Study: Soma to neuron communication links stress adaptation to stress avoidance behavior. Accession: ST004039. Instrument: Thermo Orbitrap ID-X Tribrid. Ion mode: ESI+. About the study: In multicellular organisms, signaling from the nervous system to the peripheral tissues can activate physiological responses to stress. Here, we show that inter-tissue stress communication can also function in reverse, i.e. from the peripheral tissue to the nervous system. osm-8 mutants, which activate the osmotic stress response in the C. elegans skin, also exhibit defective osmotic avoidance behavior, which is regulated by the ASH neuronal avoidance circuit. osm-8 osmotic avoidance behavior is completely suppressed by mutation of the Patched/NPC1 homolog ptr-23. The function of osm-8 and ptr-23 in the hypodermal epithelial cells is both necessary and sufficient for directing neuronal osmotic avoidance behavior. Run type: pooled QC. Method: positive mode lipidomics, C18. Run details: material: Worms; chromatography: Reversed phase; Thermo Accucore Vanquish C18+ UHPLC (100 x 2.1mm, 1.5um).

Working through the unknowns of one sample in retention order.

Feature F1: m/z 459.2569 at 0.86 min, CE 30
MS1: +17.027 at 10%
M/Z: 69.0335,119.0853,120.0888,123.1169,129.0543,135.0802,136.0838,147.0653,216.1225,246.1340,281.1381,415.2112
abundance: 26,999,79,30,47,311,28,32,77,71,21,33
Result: Low-mass fragments fit 135.0802 C9H11O+, 119.0853 C9H11+.

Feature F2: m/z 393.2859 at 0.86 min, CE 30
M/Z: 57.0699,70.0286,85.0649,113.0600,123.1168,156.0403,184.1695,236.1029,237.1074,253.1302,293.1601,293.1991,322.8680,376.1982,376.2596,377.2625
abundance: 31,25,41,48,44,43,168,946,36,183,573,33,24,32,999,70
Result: Ion formula probably C21H37N4O3+. (p = 0.55) The spectrum may be mixed.

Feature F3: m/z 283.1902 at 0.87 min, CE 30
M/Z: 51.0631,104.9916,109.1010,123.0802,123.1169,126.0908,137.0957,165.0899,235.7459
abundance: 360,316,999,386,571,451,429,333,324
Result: Ion formula probably C16H27O4+. This scan alone may not settle the call. (p = 0.79) The spectrum may be mixed.

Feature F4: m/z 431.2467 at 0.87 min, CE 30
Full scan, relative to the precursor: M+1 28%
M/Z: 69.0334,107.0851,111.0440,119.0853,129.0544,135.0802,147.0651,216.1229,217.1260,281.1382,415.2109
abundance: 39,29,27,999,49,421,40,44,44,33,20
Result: Ion formula C21H36NO8+; adduct and structure open. What was isolated is the M+1 isotope of that ion. (p = 0.97)

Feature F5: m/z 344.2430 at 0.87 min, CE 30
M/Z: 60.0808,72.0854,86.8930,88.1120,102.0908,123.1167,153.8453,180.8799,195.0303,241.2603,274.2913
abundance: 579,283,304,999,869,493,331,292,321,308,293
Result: Ion formula probably C18H34NO5+. (p = 0.65) The spectrum may be mixed.

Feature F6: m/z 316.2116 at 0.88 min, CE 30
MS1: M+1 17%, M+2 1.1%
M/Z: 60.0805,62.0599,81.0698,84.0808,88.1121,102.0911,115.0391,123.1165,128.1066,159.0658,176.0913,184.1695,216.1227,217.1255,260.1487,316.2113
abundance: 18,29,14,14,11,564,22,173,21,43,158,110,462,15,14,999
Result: [M+H]+ of C16H29NO5; a weak lead is COC(=O)CCC(=O)OCCN1C(C)(C)CC(O)CC1(C)C or something close to it. (p = 0.52).
Candidates for C16H29NO5 [M+H]+, with the chance of each: COC(=O)CCC(=O)OCCN1C(C)(C)CC(O)CC1(C)C (0.33); C=C(CC(=O)OC)OOCCN1C(C)(C)CC(O)CC1(C)C (0.13); CC1(C)CC(O)CC(C)(C)N1CCOC(=O)CCCC(=O)O (in silico) (0.04); other (0.50)

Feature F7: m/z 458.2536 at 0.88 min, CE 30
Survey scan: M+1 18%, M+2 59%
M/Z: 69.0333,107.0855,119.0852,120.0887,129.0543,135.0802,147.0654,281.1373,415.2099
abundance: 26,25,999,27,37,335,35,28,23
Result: Tentative formulas, best first: C26H36NO6+ (score 0.82, explains 83%). Low-mass fragments fit 135.0802 C9H11O+, 119.0852 C9H11+.

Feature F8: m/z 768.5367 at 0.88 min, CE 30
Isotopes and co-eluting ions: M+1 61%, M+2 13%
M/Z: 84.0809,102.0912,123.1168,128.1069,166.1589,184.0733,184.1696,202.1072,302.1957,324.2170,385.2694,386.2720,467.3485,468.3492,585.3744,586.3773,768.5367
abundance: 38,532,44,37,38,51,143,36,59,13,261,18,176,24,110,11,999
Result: Low-mass fragments fit 166.1589 C11H20N+, 128.1069 C7H14NO+, 123.1168 C9H15+, 102.0912 C5H12NO+, 84.0809 C5H10N+.

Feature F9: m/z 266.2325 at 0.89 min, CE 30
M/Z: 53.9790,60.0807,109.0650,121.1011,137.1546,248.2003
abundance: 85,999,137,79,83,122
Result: Low-mass fragments fit 60.0807 C3H10N+. The spectrum may be mixed.

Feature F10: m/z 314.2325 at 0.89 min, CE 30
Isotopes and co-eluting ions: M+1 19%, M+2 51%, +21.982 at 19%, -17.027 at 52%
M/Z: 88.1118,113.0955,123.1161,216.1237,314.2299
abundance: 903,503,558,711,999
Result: Ion formula probably C17H32NO4+. (p = 0.60)

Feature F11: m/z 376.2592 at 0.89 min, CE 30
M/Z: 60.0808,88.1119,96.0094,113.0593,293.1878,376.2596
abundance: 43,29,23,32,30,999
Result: Likely formula C21H33N3O3 ([M+H]+, ion C21H34N3O3+). This scan alone may not settle the call. (p = 0.83) The spectrum may be mixed.
Candidates for C21H33N3O3 [M+H]+, with the chance of each: CC(C)(C)C(=O)Nc1cc(NC(=O)C(C)(C)C)cc(NC(=O)C(C)(C)C)c1 (0.43); CC(C)(C)C(=O)Nc1cccc(NC(=O)C(C)(C)C)c1NC(=O)C(C)(C)C (0.04); N-[3,5-bis(2-methylbutanoylamino)phenyl]-2-methylbutanamide, CCC(C)C(=O)Nc1cc(NC(=O)C(C)CC)cc(NC(=O)C(C)CC)c1 (0.03); other (0.50)

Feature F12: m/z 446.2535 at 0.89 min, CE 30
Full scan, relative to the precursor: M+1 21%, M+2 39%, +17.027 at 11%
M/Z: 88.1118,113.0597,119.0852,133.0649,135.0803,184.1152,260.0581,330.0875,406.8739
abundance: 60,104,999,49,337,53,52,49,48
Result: Likely formula C25H32O6 ([M+NH4]+, ion C25H36NO6+). (p = 0.86).
Candidates for C25H32O6 [M+NH4]+, with the chance of each: Cc1ccc(C2OC(C(O)CO)C3OC(c4ccc(C)c(C)c4)OC(C)C3O2)cc1C (0.13); Cc1ccc(C2OC3COC(c4ccc(C(C)C)cc4)OC3C(C(O)CO)O2)cc1C (0.09); Cc1ccc(C2OCC3OC(c4ccc(C(C)C)cc4)OC(C(O)CO)C3O2)cc1C (0.05); other (0.73)

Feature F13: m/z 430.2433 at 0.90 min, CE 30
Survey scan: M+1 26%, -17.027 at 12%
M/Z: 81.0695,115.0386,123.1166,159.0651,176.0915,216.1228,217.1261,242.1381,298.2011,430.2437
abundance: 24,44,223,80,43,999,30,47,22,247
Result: Likely COC(=O)CCC(=O)OCCN1C(C)(C)CC(OC(=O)CCC(=O)OC)CC1(C)C (C21H35NO8, [M+H]+). Likely class: Carboxylic acids and derivatives. (p = 0.77).
Candidates for C21H35NO8 [M+H]+, with the chance of each: COC(=O)CCC(=O)OCCN1C(C)(C)CC(OC(=O)CCC(=O)OC)CC1(C)C (0.77); other (0.23)

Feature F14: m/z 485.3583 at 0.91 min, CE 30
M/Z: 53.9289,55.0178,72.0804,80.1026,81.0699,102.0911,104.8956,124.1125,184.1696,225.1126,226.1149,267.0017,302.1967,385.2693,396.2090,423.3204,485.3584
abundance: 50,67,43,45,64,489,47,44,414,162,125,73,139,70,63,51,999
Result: Likely formula C26H48N2O6 ([M+H]+, ion C26H49N2O6+). (p = 0.84).
Candidates for C26H48N2O6 [M+H]+, with the chance of each: CC1(C)CC(OC(=O)CCC(=O)OC2CC(C)(C)N(CCO)C(C)(C)C2)CC(C)(C)N1CCO (0.18); CCON1C(C)(C)CC(OC(=O)CCC(=O)OC2CC(C)(C)N(OCC)C(C)(C)C2)CC1(C)C (0.08); other (0.74)

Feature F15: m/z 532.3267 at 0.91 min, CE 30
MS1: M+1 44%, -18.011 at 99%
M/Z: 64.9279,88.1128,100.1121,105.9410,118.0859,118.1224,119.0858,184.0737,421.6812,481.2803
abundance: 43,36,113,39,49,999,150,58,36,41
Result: Ion formula probably C30H46NO7+. This ion alone may not settle the call. (p = 0.71)

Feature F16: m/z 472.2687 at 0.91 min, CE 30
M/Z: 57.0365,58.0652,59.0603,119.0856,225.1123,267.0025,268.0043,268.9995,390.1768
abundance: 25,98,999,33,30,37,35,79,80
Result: Low-mass fragments fit 59.0603 C2H7N2+, 58.0652 C3H8N+. The spectrum may be mixed.

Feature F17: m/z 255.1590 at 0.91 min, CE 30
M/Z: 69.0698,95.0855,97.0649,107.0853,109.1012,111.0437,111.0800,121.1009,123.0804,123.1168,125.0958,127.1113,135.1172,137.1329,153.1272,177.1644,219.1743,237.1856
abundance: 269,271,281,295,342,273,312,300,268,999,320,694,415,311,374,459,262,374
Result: Likely formula C14H22O4 ([M+H]+, ion C14H23O4+). (p = 0.81) The spectrum may be mixed.

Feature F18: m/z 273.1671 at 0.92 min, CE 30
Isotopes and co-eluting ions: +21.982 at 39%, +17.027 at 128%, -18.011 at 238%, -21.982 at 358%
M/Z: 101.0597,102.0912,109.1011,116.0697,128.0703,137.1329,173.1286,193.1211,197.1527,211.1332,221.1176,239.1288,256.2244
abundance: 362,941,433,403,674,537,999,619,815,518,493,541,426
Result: Ion formula probably C12H26NaO5+. This ion alone may not settle the call.

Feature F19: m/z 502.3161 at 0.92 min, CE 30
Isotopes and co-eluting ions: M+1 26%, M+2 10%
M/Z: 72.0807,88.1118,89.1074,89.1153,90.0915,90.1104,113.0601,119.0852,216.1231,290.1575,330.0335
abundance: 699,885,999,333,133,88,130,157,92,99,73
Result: Low-mass fragments fit 119.0852 C9H11+, 90.0915 C4H12NO+, 89.1074 C4H13N2+, 88.1118 C5H14N+, 72.0807 C4H10N+.

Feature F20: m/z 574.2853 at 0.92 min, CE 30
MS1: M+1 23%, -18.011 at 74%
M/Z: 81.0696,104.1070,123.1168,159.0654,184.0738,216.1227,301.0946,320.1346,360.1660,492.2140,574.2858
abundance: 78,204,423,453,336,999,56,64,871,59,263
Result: Low-mass fragments fit 123.1168 C9H15+, 104.1070 C5H14NO+, 81.0696 C6H9+. Often a marker: 104.1070 (choline); isomers are possible.

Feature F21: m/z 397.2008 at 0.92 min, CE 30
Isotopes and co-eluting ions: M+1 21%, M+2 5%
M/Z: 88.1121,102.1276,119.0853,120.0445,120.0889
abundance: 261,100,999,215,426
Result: Ion formula C24H29O5+; adduct and structure open. This scan alone may not settle the call. Some main peaks are unassigned, so the spectrum may be mixed.

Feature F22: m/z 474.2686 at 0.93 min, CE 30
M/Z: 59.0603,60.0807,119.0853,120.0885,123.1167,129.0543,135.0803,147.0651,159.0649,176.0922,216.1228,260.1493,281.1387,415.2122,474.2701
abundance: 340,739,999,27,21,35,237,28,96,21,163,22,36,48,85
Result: Tentative formulas, best first: C22H37N5NaO5+ (score 0.18, explains 93%). Low-mass fragments fit 159.0649 C7H11O4+, 135.0803 C9H11O+, 119.0853 C9H11+, 60.0807 C3H10N+, 59.0603 C2H7N2+. The spectrum may be mixed.

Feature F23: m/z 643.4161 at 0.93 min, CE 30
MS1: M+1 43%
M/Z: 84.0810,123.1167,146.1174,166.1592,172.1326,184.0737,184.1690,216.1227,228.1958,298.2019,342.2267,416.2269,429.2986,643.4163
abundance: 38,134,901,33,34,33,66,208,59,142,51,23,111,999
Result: Ion formula probably C33H59N2O10+. (p = 0.55)

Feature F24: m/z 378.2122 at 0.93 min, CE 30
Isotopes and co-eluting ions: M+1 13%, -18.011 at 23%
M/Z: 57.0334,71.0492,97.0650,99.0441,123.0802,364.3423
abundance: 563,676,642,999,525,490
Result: Ion formula C17H32NO8+; adduct and structure open. This scan alone may not settle the call. (p = 0.96)

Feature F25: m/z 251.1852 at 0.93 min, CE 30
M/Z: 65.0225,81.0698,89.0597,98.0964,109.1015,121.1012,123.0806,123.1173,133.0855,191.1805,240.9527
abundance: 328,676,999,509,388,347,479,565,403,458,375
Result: Ion formula probably C12H27O5+. (p = 0.65) The spectrum may be mixed.
